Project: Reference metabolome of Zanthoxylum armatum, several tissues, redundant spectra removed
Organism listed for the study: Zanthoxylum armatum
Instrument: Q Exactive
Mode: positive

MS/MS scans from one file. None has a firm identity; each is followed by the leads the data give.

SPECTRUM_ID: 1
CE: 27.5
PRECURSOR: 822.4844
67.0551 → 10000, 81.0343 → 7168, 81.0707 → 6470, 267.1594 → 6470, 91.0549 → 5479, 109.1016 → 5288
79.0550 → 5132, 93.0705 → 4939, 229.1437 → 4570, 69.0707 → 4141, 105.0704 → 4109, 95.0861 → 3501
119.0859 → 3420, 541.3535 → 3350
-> Fragments with one fitting formula: 119.0859 C9H11+, 109.1016 C8H13+, 105.0704 C8H9+, 95.0861 C7H11+, 93.0705 C7H9+, 91.0549 C7H7+, 79.0550 C6H7+. Possible markers: 91.0549 (benzyl or tropylium). No formula scored well. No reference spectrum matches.

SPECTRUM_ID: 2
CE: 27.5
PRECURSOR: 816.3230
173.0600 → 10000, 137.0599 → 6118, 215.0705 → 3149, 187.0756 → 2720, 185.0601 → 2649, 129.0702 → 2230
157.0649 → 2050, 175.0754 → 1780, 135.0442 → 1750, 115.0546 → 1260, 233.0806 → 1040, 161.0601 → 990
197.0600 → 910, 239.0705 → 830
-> Fragments with one fitting formula: 129.0702 C10H9+, 115.0546 C9H7+. No formula scored well. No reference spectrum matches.

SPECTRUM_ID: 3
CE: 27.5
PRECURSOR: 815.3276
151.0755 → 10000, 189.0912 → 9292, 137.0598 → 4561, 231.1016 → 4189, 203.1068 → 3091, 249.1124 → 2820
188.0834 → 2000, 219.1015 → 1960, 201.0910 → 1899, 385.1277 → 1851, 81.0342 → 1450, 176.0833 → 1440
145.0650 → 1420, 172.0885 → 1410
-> Fragments with one fitting formula: 81.0342 C5H5O+. No formula scored well. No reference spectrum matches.

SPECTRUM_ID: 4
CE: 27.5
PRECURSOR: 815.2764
151.0392 → 10000 (C8H7O3+), 137.0599 → 3391 (C8H9O2+), 311.1282 → 1200 (C19H19O4+), 175.0757 → 990 (C11H11O2+), 295.0811 → 680 (C14H15O7+), 323.1282 → 620 (C20H19O4+)
169.0499 → 610 (C8H9O4+), 251.1070 → 520 (C17H15O2+), 161.0600 → 510 (C10H9O2+), 313.0919 → 500 (C14H17O8+), 219.0809 → 430 (C16H11O+)
-> Tentative composition C40H47O18+.

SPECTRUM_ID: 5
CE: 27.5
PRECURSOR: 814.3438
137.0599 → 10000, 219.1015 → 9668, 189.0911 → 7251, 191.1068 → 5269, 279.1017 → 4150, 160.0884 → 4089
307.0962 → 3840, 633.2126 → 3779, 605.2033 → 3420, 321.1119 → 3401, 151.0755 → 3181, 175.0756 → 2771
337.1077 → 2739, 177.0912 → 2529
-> No formula scored well. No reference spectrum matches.

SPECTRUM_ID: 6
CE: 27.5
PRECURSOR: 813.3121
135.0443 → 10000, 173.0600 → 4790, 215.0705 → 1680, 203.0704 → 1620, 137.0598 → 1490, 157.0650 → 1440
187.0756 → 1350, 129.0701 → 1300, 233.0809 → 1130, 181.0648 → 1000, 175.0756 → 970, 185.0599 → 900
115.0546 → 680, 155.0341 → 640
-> Fragments with one fitting formula: 155.0341 C7H7O4+, 129.0701 C10H9+, 115.0546 C9H7+. No formula scored well. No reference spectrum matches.

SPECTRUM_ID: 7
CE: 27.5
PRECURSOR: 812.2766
546.2131 → 10000 (C31H32NO8+), 327.0502 → 4829 (C17H11O7+), 79.0550 → 1830 (C6H7+), 475.1398 → 1200 (C27H23O8+), 564.2243 → 1120 (C31H34NO9+), 91.0549 → 1030 (C7H7+)
107.0860 → 1020 (C8H11+), 105.0705 → 940 (C8H9+), 341.0662 → 940 (C18H13O7+), 72.0816 → 850 (C4H10N+), 379.0813 → 770 (C21H15O7+), 67.0551 → 710 (C5H7+)
153.0183 → 700 (C7H5O4+), 301.0341 → 660 (C15H9O7+)
-> Tentative composition C40H46NO17+.

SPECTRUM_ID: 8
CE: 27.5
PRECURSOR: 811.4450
811.4452 → 10000 (C40H68NaO15+ precursor), 501.2310 → 1460 (C22H38NaO11+), 551.2833 → 930 (C27H44NaO10+), 81.0706 → 530 (C6H9+), 91.0548 → 480 (C7H7+), 61.0294 → 460 (C2H5O2+)
67.0551 → 440 (C5H7+), 79.0549 → 440 (C6H7+), 97.0290 → 440 (C5H5O2+), 283.1521 → 440 (C13H24NaO5+), 85.0291 → 430 (C4H5O2+), 81.0343 → 410 (C5H5O+)
243.0840 → 380 (C9H16NaO6+), 93.0706 → 370 (C7H9+)
-> Tentative composition C40H68NaO15+.

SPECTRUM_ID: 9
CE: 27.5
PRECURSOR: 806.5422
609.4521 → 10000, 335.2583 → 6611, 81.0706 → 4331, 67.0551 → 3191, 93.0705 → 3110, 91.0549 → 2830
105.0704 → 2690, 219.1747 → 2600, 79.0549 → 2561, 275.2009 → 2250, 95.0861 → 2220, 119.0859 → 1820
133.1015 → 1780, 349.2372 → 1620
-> Fragments with one fitting formula: 133.1015 C10H13+, 119.0859 C9H11+, 105.0704 C8H9+, 95.0861 C7H11+, 93.0705 C7H9+, 91.0549 C7H7+, 81.0706 C6H9+, 79.0549 C6H7+. Possible markers: 91.0549 (benzyl or tropylium). No formula scored well. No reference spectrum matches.

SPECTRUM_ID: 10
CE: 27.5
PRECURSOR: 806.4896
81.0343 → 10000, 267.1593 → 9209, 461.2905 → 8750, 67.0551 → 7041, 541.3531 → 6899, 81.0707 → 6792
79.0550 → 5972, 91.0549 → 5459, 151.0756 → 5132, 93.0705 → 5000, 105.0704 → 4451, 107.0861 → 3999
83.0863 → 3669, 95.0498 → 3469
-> Fragments with one fitting formula: 107.0861 C8H11+, 105.0704 C8H9+, 95.0498 C6H7O+, 93.0705 C7H9+, 91.0549 C7H7+, 83.0863 C6H11+, 81.0343 C5H5O+. Possible markers: 91.0549 (benzyl or tropylium). No formula scored well. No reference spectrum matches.

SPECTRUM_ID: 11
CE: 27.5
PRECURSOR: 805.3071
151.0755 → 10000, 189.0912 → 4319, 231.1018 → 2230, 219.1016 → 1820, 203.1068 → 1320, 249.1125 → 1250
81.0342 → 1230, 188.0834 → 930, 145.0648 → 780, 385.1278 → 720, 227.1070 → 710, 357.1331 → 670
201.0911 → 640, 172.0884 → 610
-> Fragments with one fitting formula: 81.0342 C5H5O+. No formula scored well. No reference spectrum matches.

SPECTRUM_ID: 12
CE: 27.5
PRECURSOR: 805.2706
151.0755 → 10000 (C9H11O2+), 189.0912 → 6812 (C12H13O2+), 231.1017 → 2639 (C14H15O3+), 203.1067 → 2140 (C13H15O2+), 219.1016 → 1851 (C13H15O3+), 249.1123 → 1639 (C14H17O4+)
201.0911 → 1610 (C13H13O2+), 174.0678 → 1400 (C11H10O2+•), 188.0833 → 1290 (C12H12O2+•), 81.0342 → 1230 (C5H5O+), 172.0884 → 1020 (C12H12O+•), 202.0990 → 690
145.0649 → 680 (C10H9O+), 385.1279 → 630 (C21H21O7+)
-> Tentative composition C42H45O16+.

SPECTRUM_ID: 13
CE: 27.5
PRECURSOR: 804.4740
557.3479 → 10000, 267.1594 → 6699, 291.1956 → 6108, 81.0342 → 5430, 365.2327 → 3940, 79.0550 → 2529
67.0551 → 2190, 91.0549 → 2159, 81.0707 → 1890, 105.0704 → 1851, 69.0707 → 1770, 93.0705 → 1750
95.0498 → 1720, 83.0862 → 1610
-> Fragments with one fitting formula: 105.0704 C8H9+, 95.0498 C6H7O+, 93.0705 C7H9+, 91.0549 C7H7+, 83.0862 C6H11+, 81.0342 C5H5O+. Possible markers: 91.0549 (benzyl or tropylium). No formula scored well. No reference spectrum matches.

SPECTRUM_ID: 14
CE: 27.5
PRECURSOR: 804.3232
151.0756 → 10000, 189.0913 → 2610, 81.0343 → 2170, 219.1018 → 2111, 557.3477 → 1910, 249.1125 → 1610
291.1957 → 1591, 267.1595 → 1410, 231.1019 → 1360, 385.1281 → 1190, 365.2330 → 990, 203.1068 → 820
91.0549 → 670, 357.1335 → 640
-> Fragments with one fitting formula: 91.0549 C7H7+, 81.0343 C5H5O+. No formula scored well. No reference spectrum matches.

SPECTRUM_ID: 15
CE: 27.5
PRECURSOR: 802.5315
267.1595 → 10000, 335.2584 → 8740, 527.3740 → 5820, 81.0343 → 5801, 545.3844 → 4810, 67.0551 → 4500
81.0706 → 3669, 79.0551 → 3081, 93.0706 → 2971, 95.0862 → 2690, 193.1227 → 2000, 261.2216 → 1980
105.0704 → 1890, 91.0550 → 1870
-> Fragments with one fitting formula: 105.0704 C8H9+, 95.0862 C7H11+, 93.0706 C7H9+, 91.0550 C7H7+, 81.0706 C6H9+, 81.0343 C5H5O+. Possible markers: 91.0550 (benzyl or tropylium). No formula scored well. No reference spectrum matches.

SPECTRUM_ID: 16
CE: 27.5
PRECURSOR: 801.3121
151.0756 → 10000 (C9H11O2+), 189.0912 → 4951 (C12H13O2+), 231.1021 → 2629 (C14H15O3+), 203.1066 → 2200 (C13H15O2+), 219.1016 → 2050 (C13H15O3+), 249.1121 → 1970 (C14H17O4+)
123.0444 → 1700 (C7H7O2+), 188.0832 → 1360 (C12H12O2+•), 81.0342 → 1310 (C5H5O+), 201.0918 → 1230 (C13H13O2+), 145.0650 → 1050 (C10H9O+), 385.1294 → 1010 (C21H21O7+)
161.0601 → 960 (C10H9O2+), 176.0831 → 930
-> Tentative composition C44H49O14+.

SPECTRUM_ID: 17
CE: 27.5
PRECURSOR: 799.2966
173.0600 → 10000 (C11H9O2+), 135.0443 → 5029 (C8H7O2+), 137.0599 → 4231 (C8H9O2+), 187.0756 → 4050 (C12H11O2+), 185.0599 → 3259 (C12H9O2+), 215.0704 → 3149 (C13H11O3+)
175.0757 → 3040 (C11H11O2+), 157.0649 → 2729 (C11H9O+), 799.2957 → 2469 (C44H47O14+ precursor), 203.1067 → 2100 (C13H15O2+), 129.0702 → 2090 (C10H9+), 145.0650 → 1970 (C10H9O+)
131.0494 → 1680 (C9H7O+), 199.0755 → 1680 (C13H11O2+)
-> Tentative composition C44H47O14+.

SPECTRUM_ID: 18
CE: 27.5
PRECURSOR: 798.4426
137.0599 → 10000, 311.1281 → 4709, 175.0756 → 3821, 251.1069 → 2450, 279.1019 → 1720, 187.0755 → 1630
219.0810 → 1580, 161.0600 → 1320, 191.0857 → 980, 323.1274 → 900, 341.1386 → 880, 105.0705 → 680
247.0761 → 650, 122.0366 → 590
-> Fragments with one fitting formula: 105.0705 C8H9+. No formula scored well. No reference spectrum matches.

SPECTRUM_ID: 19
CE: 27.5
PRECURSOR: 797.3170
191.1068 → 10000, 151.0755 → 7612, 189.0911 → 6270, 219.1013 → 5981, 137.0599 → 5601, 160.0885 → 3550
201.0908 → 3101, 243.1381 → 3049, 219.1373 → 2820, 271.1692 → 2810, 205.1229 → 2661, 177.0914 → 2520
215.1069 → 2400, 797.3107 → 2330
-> No formula scored well. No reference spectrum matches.

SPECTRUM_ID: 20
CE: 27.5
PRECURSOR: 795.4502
795.4505 → 10000 (C40H68NaO14+ precursor), 501.2306 → 1379 (C22H38NaO11+), 535.2878 → 950 (C27H44NaO9+), 135.0442 → 720 (C8H7O2+), 85.0292 → 510 (C4H5O2+), 93.0705 → 500 (C7H9+)
283.1517 → 480 (C13H24NaO5+), 61.0293 → 470 (C2H5O2+), 81.0343 → 430 (C5H5O+), 299.1653 → 430 (C19H23O3+), 79.0550 → 420 (C6H7+), 67.0551 → 400 (C5H7+)
73.0292 → 400 (C3H5O2+), 91.0549 → 400 (C7H7+)
-> Tentative composition C40H68NaO14+.

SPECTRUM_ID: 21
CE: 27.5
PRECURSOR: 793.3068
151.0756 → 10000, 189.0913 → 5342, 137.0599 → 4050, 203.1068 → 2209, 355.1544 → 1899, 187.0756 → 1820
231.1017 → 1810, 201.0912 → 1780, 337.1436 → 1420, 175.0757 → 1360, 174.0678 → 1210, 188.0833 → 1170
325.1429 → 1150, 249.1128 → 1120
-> No formula scored well. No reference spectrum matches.

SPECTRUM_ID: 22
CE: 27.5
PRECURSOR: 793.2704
151.0755 → 10000 (C9H11O2+), 189.0912 → 3711 (C12H13O2+), 201.0911 → 2040 (C13H13O2+), 231.1017 → 2040 (C14H15O3+), 219.1017 → 1860 (C13H15O3+), 176.0834 → 1740 (C11H12O2+•)
249.1124 → 1720 (C14H17O4+), 203.1068 → 1650 (C13H15O2+), 81.0342 → 1420 (C5H5O+), 188.0833 → 1090 (C12H12O2+•), 174.0679 → 830, 172.0884 → 760
161.0599 → 660 (C10H9O2+), 202.0990 → 660
-> Tentative composition C41H45O16+.

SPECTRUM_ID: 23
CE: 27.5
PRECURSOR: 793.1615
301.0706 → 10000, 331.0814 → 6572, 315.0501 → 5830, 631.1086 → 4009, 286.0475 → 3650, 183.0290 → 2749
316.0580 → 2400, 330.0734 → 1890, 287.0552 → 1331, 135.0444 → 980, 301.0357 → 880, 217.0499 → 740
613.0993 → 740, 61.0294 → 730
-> Mass differences fit C6H10O5 to 631.1086. No formula scored well. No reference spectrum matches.

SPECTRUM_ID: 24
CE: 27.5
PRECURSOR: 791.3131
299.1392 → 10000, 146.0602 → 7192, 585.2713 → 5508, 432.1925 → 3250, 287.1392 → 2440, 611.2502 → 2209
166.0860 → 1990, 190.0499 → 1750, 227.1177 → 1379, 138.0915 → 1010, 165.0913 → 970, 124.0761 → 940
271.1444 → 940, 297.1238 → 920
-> Mass differences fit C6H12O6 to 611.2502. Fragments with one fitting formula: 138.0915 C8H12NO+, 124.0761 C7H10NO+. No formula scored well. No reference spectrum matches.

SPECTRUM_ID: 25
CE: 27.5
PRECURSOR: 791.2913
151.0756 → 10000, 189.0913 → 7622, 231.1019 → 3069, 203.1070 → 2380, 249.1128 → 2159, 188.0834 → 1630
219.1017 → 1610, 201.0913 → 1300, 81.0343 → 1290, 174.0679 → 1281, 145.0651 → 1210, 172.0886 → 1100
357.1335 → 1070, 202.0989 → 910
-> No formula scored well. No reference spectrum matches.

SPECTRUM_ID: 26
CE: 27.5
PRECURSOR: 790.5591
184.0735 → 10000 (C5H15NO4P+), 86.0971 → 3110 (C5H12N+), 125.0001 → 2340 (C2H6O4P+), 60.0817 → 660 (C3H10N+), 790.5596 → 480 (C42H81NO10P+ precursor)
-> Tentatively the lipid PC 34:2;O2 (C42H80NO10P, [M+H]+).

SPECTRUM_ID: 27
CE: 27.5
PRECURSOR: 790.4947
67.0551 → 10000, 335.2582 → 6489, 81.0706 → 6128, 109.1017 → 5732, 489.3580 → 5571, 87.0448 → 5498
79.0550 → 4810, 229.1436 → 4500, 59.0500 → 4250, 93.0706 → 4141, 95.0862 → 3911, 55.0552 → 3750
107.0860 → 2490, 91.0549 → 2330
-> Fragments with one fitting formula: 109.1017 C8H13+, 107.0860 C8H11+, 95.0862 C7H11+, 93.0706 C7H9+, 91.0549 C7H7+, 87.0448 C4H7O2+, 81.0706 C6H9+, 79.0550 C6H7+. Possible markers: 91.0549 (benzyl or tropylium). No formula scored well. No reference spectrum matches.

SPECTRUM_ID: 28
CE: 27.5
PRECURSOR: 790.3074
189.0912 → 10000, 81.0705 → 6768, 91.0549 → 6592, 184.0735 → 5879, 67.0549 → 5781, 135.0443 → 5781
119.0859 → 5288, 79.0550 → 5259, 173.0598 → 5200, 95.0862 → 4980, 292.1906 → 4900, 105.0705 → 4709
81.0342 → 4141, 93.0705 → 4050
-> Fragments with one fitting formula: 119.0859 C9H11+, 105.0705 C8H9+, 95.0862 C7H11+, 93.0705 C7H9+, 91.0549 C7H7+, 81.0705 C6H9+, 81.0342 C5H5O+, 79.0550 C6H7+, 67.0549 C5H7+. Possible markers: 91.0549 (benzyl or tropylium). No formula scored well. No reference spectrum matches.

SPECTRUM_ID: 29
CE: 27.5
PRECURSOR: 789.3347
757.3085 → 10000 (C40H45N4O11+), 634.2400 → 4500 (C33H36N3O10+), 666.2662 → 3569 (C34H40N3O11+), 279.1131 → 3501 (C17H15N2O2+), 593.2372 → 3459 (C28H37N2O12+), 136.0759 → 2959 (C8H10NO+)
594.2449 → 2771 (C31H36N3O9+), 251.1180 → 2490 (C16H15N2O+), 267.1132 → 2460 (C16H15N2O2+), 239.1182 → 2220 (C15H15N2O+), 620.2240 → 2090 (C32H34N3O10+), 311.1389 → 2061 (C18H19N2O3+)
297.1235 → 2010 (C17H17N2O3+), 108.0813 → 1890 (C7H10N+)
-> C41H49N4O12+; most likely C41H48N4O12 as [M+H]+. No structure assigned.
